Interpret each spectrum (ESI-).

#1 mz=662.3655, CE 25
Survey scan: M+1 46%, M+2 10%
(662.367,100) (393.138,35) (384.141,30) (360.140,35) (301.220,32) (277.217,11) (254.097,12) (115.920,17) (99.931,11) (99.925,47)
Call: Composition C30H58NNaO11P-; not identified further. Another ion of the same compound would help confirm this. Elutes at 158 s.

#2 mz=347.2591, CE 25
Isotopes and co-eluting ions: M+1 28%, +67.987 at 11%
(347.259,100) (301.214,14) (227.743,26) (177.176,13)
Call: Best ion formula, uncertain: C22H35O3-. Elutes at 154 s.

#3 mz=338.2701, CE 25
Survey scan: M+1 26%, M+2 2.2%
(338.270,100) [C20H36NO3- precursor] (301.214,1) (294.280,3) [C19H36NO-]
Call: Likely formula C20H37NO3 ([M-H]-, ion C20H36NO3-). (p = 0.85). Elutes at 159 s.

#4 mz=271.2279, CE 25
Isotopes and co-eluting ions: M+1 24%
(271.228,100) [C16H31O3- precursor] (227.024,1) (225.222,9) [C15H29O-]
Call: Composition C16H31O3-; not identified further. A better scan would help confirm this. (p = 0.98). Elutes at 167 s.

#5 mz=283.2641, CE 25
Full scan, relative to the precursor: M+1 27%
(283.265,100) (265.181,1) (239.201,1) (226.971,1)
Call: Best ion formula, uncertain: C18H35O2-. A better scan would help confirm this. Elutes at 177 s.

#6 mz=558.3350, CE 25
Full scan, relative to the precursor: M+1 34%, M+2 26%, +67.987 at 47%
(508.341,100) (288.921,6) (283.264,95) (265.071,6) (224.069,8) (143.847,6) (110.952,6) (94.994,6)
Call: Composition C26H54ClNO7P-; not identified further. Elutes at 161 s.

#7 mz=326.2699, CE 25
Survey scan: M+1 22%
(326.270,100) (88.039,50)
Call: Best ion formula, uncertain: C19H36NO3-. Elutes at 159 s.

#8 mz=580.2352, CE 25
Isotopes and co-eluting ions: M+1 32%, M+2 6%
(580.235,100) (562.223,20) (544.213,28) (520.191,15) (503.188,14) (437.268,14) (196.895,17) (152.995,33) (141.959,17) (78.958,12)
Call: Mass differences fit H2O to 562.223, 2 H2O to 544.213. Elutes at 172 s.

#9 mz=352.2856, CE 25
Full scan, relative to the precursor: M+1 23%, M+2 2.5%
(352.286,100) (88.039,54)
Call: Likely formula C21H39NO3 ([M-H]-, ion C21H38NO3-). Elutes at 173 s.

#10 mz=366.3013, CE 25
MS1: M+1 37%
(366.302,100) [C22H40NO3- precursor] (322.311,5) [C21H40NO-] (130.087,44) [C6H12NO2-]
Call: Likely formula C22H41NO3 ([M-H]-, ion C22H40NO3-). (p = 0.89). Elutes at 166 s.

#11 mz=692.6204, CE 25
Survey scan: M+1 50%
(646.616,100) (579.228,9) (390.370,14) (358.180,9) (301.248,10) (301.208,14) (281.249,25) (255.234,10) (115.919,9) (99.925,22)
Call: Composition C43H82NO5-; not identified further. Elutes at 178 s.

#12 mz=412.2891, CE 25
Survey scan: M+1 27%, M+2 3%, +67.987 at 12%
(412.289,100) [C23H42NO3S- precursor] (368.300,1) [C22H42NOS-] (364.286,17) [C22H38NO3-] (320.296,6) [C21H38NO-] (306.280,3) [C20H36NO-] (148.043,29) [C5H10NO2S-] (103.069,1)
Call: A weak lead: FA 18:1 amide of methionine, C23H43NO3S, [M-H]-. (p = 0.62). Elutes at 183 s.

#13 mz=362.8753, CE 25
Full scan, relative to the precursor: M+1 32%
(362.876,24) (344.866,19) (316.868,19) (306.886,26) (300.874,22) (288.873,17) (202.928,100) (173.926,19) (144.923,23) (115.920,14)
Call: Likely inorganic or metal-containing ion. (p = 0.80). Elutes at 173 s.

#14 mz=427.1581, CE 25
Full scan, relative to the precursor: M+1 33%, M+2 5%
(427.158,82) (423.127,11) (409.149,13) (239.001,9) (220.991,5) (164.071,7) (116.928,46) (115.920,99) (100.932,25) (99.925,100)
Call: Probably not a sample metabolite as such: iron adduct ion, FeC15H35N2O6S-. (p = 0.59). Elutes at 171 s.

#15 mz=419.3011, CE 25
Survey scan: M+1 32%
(354.267,8) (283.264,100) [C18H35O2-] (179.032,7)
Call: Best ion formula, uncertain: C22H43O7-. (p = 0.59). Elutes at 169 s.

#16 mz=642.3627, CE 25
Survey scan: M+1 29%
(642.363,54) [C29H57NO12P- precursor] (480.310,100) [C23H47NO7P-] (283.264,57) [C18H35O2-] (268.058,5) [C8H15NO7P-] (196.036,7) (152.994,6)
Call: Likely formula C29H58NO12P ([M-H]-, ion C29H57NO12P-). Likely class: Glycerophospholipids. (p = 0.83). Elutes at 158 s.
Candidates for C29H58NO12P [M-H]-, with the chance of each: CCCCCCCCCCCCCCCCCC(=O)OCC(O)COP(=O)(O)OCCNCC1(O)OCC(O)C(O)C1O, p=31% | CCCCCCCCCCCCCCCCCC(=O)OC(CO)COP(=O)(O)OCCNCC1(O)OCC(O)C(O)C1O, p=20% | CCCCCCCCCCCCCCCCCC(=O)OC(COC1OC(CO)C(O)C(O)C1O)COP(=O)(O)OCCN (in silico), p=3% | CCCCCCCCCCCCCCCCCC(=O)OCC(O)COP(=O)(O)OCCNC1OC(CO)C(O)C(O)C1O (in silico), p=3% | not listed, p=43%

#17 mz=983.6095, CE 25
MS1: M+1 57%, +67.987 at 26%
(983.611,14) [C46H94N2NaO14P2- precursor] (480.310,100) (283.264,84) [C18H35O2-] (196.037,7)
Call: Best ion formula, uncertain: C46H94N2NaO14P2-. Another ion of the same compound would help confirm this. (p = 0.90). Elutes at 179 s.

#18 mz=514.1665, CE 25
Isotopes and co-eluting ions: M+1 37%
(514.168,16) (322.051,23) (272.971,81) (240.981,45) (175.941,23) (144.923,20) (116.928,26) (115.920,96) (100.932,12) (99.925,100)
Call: Probably not a sample metabolite as such: iron adduct ion, FeC18H38N2O9S-. (p = 0.54). Elutes at 175 s.

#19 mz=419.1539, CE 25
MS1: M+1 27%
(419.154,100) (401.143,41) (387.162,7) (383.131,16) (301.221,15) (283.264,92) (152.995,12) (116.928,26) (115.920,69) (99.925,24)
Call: Mass differences fit H2O to 401.143, 2 H2O to 383.131. Elutes at 183 s.

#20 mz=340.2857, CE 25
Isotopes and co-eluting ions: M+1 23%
(340.286,100) [C20H38NO3- precursor] (301.224,2) (296.297,2) (227.029,2) (227.004,2) (102.055,41) [C4H8NO2-]
Call: Best ion formula, uncertain: C20H38NO3-. (p = 0.68). Elutes at 182 s.

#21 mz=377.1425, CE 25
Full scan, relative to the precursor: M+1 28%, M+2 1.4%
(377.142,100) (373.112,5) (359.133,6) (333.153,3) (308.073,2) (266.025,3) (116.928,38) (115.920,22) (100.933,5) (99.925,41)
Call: Probably not a sample metabolite as such: iron adduct ion, FeC16H32NO3Cl-. (p = 0.59). Elutes at 161 s.

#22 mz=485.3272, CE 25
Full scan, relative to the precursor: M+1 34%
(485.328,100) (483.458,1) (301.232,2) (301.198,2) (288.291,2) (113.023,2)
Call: Best ion formula, uncertain: C30H45O5-. Elutes at 160 s.

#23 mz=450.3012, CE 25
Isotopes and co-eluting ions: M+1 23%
(450.300,100) [C29H40NO3- precursor] (389.247,2) (301.216,3) (253.251,3) (253.216,4) [C16H29O2-] (196.037,8) (164.071,28) [C9H10NO2-] (147.044,3) [C9H7O2-] (140.011,4) (78.958,3)
Call: A weak lead: FA 20:4 amide of phenylalanine, C29H41NO3, [M-H]-. A better scan would help confirm this. (p = 0.57). Elutes at 172 s.

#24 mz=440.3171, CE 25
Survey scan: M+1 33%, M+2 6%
(440.317,97) [C28H42NO3- precursor] (130.086,100) [C6H12NO2-]
Call: Likely formula C28H43NO3 ([M-H]-, ion C28H42NO3-). A better scan would help confirm this. (p = 0.89). Elutes at 169 s.

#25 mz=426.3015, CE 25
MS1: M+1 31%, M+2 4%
(426.302,100) [C27H40NO3- precursor] (382.312,3) [C26H40NO-] (290.249,3) [C19H32NO-] (278.249,3) [C18H32NO-] (164.071,48) [C9H10NO2-] (147.044,8) [C9H7O2-] (97.930,2)
Call: A weak lead: FA 18:2 amide of phenylalanine, C27H41NO3, [M-H]-. (p = 0.59). Elutes at 170 s.

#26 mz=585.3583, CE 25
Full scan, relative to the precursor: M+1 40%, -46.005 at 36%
(338.251,5) [C20H36NOS-] (301.218,5) (279.233,12) [C18H31O2-] (277.123,100) (259.112,5) (217.118,6) [C9H17N2O4-] (146.081,6) [C6H12NO3-] (113.024,4) [C5H5O3-]
Call: Best ion formula, uncertain: C30H53N2O7S-. (p = 0.63). Elutes at 163 s.

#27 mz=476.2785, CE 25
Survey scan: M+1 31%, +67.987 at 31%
(281.249,100) [C18H33O2-] (196.038,8) [C5H11NO5P-]
Call: Likely the lipid LPE 18:2 (C23H44NO7P, [M-H]-). (p = 0.86). Elutes at 169 s.

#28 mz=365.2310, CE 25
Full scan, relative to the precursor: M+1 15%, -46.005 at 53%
(365.229,24) [C19H34NaO5- precursor] (301.243,5) (301.211,9) (297.243,100) [C18H33O3-] (110.940,5)
Call: Best ion formula, uncertain: C19H34NaO5-. Another ion of the same compound would help confirm this. (p = 0.84). Elutes at 155 s.

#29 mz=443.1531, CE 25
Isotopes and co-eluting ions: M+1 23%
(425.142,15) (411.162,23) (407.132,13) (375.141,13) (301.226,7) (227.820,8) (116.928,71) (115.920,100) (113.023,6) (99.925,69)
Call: Mass differences fit H2O to 425.142, 2 H2O to 407.132. Elutes at 169 s.

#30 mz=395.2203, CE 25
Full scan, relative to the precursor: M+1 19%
(395.219,46) [C23H32NaO4- precursor] (327.274,15) (327.233,100) [C22H31O2-] (283.243,49) [C21H31-] (229.196,10) [C17H25-] (227.117,4)
Call: A weak lead: FA 22:6, C22H32O2, [M-H+HCOONa]-. Another ion of the same compound would help confirm this. (p = 0.51). Elutes at 164 s.

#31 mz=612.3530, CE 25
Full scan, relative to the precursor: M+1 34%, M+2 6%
(612.352,83) [C28H55NO11P- precursor] (552.323,8) (522.321,10) [C25H49NO8P-] (480.309,100) [C23H47NO7P-] (327.233,5) [C22H31O2-] (283.264,77) [C18H35O2-] (268.059,13) [C8H15NO7P-] (196.038,8) [C5H11NO5P-] (152.995,8) [C3H6O5P-]
Call: Best ion formula, uncertain: C28H55NO11P-. Another ion of the same compound would help confirm this. (p = 0.65). Elutes at 170 s.

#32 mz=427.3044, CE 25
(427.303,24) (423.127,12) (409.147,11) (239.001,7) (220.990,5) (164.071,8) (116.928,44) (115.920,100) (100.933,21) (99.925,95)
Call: Composition C27H40NO3-; not identified further. The selected precursor is its M+1 isotope peak. The spectrum may be mixed. Elutes at 171 s.

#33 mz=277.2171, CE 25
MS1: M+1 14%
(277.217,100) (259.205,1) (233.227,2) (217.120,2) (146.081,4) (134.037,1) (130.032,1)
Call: Best ion formula, uncertain: C18H29O2-. A better scan would help confirm this. Elutes at 164 s.

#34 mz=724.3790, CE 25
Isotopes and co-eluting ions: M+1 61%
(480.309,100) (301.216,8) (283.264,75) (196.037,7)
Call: No confident match or formula. Elutes at 174 s.

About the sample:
Organism: Mus musculus
Instrument: Thermo Q Exactive Plus Orbitrap
Study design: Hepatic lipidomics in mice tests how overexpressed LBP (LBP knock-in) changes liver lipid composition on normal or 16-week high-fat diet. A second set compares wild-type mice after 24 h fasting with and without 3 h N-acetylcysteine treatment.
Treatment: 24 h fasting, no NAC
Material: liver
Method: negative mode, reversed phase C18
Genotype: wild type
This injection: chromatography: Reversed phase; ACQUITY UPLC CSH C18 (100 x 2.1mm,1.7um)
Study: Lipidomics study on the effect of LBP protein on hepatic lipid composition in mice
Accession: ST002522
